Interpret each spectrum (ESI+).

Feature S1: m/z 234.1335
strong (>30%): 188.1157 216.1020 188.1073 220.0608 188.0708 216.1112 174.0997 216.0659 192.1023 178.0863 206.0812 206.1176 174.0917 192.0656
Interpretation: Unknown. RT = 12.7 min

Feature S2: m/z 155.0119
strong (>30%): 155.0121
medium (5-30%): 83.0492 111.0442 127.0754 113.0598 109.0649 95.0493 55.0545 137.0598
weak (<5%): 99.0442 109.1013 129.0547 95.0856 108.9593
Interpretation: Likely iron adduct ion: FeCH11N2O3+. A better scan would help confirm this. Confidence 0.95. RT = 12.8 min

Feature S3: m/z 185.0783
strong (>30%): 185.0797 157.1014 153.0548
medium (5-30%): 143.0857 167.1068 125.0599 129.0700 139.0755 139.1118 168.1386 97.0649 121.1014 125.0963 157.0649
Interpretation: Unassigned. RT = 12.8 min

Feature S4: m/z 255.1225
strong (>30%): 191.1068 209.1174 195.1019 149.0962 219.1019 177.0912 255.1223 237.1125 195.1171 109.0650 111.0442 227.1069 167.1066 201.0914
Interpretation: Assigned ions: 209.1174 C12H17O3+, 195.1019 C11H15O3+, 191.1068 C12H15O2+. C13H19O5+; most likely C13H18O5 as [M+H]+. No structure assigned. Confidence 0.84. RT = 12.8 min.
Chance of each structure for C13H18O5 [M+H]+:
- CC(=O)C(CC(=O)O)C1=C(O)CC(C)(C)CC1=O, p=19%
- CC12CCC3CCCC4CC(=O)OC(O1)C34OO2, p=13%
- CC1CCC2CC(=O)OC3OC4CCC1C23OO4, p=4%
- not listed, p=64%

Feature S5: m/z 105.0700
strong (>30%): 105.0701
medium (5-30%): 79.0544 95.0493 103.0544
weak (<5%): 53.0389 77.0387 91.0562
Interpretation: Fragment formulas: 79.0544 C6H7+, 77.0387 C6H5+, 53.0389 C4H5+. Composition C8H9+; not identified further. RT = 12.8 min

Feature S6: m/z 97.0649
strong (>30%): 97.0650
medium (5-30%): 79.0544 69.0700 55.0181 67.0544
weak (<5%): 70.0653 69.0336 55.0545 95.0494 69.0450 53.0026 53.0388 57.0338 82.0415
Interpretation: Mass differences fit H2O to 79.0544, CO to 69.0700, CH2O to 67.0544, C3H6 to 55.0181. Small ions: 95.0494 C6H7O+, 79.0544 C6H7+, 69.0700 C5H9+, 69.0450 C3H5N2+, 69.0336 C4H5O+, 67.0544 C5H7+, 55.0545 C4H7+, 55.0181 C3H3O+. RT = 12.8 min

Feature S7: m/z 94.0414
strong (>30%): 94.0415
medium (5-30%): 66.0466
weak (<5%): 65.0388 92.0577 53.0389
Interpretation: Mass differences fit CO to 66.0466. Small ions: 65.0388 C5H5+, 53.0389 C4H5+. RT = 12.8 min

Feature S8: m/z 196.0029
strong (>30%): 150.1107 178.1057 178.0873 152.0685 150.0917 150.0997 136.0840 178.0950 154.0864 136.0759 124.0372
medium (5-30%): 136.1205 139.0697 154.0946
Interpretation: Likely iron adduct ion: FeC4H12O5+. A better scan would help confirm this. Confidence 0.95. RT = 12.8 min

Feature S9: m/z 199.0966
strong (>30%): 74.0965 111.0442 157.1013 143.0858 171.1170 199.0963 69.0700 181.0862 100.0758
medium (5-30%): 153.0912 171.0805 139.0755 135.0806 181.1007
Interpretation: Peaks explained: 181.0862 C10H13O3+, 153.0912 C9H13O2+, 139.0755 C8H11O2+, 135.0806 C9H11O+, 111.0442 C6H7O2+, 69.0700 C5H9+. Composition C10H15O4+; not identified further. RT = 12.8 min

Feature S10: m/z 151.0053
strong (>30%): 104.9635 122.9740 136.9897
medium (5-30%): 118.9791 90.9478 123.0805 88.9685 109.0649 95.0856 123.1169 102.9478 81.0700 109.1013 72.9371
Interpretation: Reads as inorganic or metal-containing ion. Confidence 0.80. RT = 12.8 min

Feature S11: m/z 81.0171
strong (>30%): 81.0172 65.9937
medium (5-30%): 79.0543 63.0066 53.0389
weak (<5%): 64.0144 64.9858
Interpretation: Mass differences fit H2O to 63.0066. RT = 12.8 min

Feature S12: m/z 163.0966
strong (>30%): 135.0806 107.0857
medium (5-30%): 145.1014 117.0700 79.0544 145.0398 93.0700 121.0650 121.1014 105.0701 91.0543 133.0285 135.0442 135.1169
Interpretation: Unknown. RT = 12.9 min

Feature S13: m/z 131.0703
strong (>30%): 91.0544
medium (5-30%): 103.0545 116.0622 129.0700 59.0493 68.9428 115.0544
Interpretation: Small ions: 59.0493 C3H7O+. RT = 12.9 min

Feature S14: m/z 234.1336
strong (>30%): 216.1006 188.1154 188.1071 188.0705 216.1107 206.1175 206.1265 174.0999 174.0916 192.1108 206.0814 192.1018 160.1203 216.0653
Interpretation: Ion formula probably C10H20NO5+. A better scan would help confirm this. RT = 12.9 min

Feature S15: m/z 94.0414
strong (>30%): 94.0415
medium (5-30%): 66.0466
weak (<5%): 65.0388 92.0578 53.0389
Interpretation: Mass differences fit CO to 66.0466. Small ions: 65.0388 C5H5+. RT = 13.0 min

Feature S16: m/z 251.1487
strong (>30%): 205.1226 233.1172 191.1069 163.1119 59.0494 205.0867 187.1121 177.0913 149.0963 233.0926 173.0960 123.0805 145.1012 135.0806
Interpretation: Ion formula probably C11H23O6+. This spectrum alone may not be enough to confirm it. RT = 13.0 min

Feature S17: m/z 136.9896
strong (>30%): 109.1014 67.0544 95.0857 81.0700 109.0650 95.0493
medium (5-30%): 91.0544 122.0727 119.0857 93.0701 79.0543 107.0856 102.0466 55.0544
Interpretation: Unknown. RT = 13.0 min

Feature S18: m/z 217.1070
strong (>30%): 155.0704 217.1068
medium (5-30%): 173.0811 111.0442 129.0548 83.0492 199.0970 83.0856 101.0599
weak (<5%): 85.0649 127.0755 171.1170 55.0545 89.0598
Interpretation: Fragments: 173.0811 C8H13O4+, 155.0704 C8H11O3+, 111.0442 C6H7O2+. [M+H]+ of C10H16O5; a weak lead is Lactone G (AA-DEG), O=C1CCCCC(=O)OCCOCCO1 or something close to it. Confidence 0.61. RT = 13.0 min.
Chance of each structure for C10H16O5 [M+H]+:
- Lactone G (AA-DEG), O=C1CCCCC(=O)OCCOCCO1, p=46%
- not listed, p=54%

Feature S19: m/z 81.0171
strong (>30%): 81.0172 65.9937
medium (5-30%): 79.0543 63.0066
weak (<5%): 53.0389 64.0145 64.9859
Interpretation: Mass differences fit H2O to 63.0066. RT = 13.0 min

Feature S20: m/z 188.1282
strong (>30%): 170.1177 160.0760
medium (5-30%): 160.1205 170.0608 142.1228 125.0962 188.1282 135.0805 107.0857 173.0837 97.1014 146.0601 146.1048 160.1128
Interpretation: Peaks explained: 170.1177 C9H16NO2+, 142.1228 C8H16NO+. C9H18NO3+; most likely C9H17NO3 as [M+H]+. No structure assigned. Confidence 0.71. RT = 13.0 min.
Chance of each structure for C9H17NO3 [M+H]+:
- 8-amino-7-oxononanoic acid, CC(N)C(=O)CCCCCC(=O)O, p=7%
- 9-amino-9-oxononanoic acid, NC(=O)CCCCCCCC(=O)O, p=6%
- not listed, p=87%

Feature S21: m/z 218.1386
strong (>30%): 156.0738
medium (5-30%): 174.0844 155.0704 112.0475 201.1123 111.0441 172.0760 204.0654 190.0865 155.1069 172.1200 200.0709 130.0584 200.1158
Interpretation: Ion formula probably C10H20NO4+. This ion alone may not settle the call. RT = 13.0 min

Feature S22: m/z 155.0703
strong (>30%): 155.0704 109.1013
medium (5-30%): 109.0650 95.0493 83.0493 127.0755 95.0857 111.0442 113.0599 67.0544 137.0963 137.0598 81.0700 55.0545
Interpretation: Peaks explained: 127.0755 C7H11O2+, 109.0650 C7H9O+, 95.0493 C6H7O+, 83.0493 C5H7O+. Composition C8H11O3+; not identified further. Possibly formed in the source. Confidence 0.99. RT = 13.0 min

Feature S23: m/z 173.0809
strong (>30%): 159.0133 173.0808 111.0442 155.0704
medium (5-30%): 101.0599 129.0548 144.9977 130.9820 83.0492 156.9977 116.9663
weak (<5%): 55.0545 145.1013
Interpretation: Composition C8H13O4+; not identified further. Possibly formed in the source. RT = 13.0 min

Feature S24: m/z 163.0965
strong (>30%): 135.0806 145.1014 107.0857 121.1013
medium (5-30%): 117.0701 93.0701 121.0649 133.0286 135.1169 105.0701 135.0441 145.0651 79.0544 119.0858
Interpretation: No annotation. RT = 13.1 min

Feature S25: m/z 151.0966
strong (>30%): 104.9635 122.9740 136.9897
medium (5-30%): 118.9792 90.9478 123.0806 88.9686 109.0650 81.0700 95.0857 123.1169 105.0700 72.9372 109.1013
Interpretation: C6H15O4+; most likely C6H14O4 as [M+H]+. No structure assigned. Much of the strong signal is not assigned to this ion. RT = 13.1 min

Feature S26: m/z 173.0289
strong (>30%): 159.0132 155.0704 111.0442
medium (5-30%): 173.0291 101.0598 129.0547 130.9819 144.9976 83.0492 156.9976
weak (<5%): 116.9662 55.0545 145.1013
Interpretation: No annotation. RT = 13.1 min

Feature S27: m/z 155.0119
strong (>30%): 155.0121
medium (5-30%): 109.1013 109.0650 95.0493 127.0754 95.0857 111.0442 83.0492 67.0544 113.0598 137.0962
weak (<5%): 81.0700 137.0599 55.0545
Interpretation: Ion formula probably C5H4ClN4+. RT = 13.1 min

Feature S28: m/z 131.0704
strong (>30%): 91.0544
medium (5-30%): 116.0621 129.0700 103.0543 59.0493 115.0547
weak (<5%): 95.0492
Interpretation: Ion formula probably C6H11O3+. Possibly formed in the source. RT = 13.1 min

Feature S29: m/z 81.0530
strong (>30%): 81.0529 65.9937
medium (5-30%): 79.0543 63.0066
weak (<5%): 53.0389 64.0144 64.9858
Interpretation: Ion formula probably C5H6N+. The selected precursor is its M+1 isotope peak. RT = 13.1 min

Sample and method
MS platform: Q Exactive HF
Run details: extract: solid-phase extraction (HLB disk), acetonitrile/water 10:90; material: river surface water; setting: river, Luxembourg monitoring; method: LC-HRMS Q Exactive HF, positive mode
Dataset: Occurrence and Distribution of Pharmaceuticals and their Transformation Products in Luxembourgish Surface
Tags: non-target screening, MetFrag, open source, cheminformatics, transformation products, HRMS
